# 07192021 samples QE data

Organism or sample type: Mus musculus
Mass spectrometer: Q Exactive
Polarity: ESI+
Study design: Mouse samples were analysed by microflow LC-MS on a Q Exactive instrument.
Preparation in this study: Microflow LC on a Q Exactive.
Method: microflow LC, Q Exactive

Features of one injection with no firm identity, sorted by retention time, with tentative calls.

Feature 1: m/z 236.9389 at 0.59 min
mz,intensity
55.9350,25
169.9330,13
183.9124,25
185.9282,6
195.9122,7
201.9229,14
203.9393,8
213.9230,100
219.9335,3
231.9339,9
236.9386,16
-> Reads as inorganic or metal-containing ion.

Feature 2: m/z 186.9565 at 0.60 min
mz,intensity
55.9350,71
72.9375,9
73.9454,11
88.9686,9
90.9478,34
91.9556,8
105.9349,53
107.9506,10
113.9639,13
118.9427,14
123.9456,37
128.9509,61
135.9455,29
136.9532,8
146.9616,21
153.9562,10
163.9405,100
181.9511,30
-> Reads as inorganic or metal-containing ion.

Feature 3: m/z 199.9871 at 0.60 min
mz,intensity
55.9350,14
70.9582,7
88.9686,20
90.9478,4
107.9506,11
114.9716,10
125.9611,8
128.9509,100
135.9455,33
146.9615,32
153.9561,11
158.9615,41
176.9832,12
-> Reads as inorganic or metal-containing ion.

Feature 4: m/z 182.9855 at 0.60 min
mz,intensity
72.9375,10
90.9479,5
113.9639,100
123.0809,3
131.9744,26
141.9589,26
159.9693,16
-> Reads as inorganic or metal-containing ion.

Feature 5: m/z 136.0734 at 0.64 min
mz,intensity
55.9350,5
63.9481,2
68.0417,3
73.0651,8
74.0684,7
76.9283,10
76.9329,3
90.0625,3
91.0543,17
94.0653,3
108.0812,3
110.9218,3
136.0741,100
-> No confident formula. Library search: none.

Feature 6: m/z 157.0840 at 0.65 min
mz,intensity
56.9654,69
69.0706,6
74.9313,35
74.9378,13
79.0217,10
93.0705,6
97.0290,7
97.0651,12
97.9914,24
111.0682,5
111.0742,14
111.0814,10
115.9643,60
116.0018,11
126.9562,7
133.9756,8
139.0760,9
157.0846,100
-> Tentative composition C6H14NaO3+. This spectrum alone may not be enough to confirm it. Much of the strong signal is not assigned to this ion.

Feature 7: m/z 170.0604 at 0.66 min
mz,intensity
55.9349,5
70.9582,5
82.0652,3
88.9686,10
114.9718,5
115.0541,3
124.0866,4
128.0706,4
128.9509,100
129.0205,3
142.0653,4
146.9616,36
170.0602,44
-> Composition C11H8NO+; not identified further. Much of the strong signal is not assigned to this ion.

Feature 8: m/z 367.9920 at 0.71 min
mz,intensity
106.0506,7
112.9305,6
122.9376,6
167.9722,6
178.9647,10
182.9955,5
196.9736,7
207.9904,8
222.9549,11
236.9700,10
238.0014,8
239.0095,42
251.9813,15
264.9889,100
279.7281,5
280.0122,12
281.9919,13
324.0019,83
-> Reads as metal adduct ion.
